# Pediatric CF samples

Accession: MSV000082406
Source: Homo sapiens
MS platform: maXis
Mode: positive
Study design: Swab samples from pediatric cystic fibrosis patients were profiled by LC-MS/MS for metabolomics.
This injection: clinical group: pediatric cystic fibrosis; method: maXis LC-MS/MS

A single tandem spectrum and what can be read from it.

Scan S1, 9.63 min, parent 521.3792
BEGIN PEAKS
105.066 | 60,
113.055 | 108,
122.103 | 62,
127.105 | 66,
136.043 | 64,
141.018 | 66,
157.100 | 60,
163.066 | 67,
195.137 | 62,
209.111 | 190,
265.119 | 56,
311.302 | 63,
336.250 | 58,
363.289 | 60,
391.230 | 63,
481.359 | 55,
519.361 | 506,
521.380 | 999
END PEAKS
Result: Low-mass fragments fit 157.100 C12H13+, 141.018 C6H5O4+.
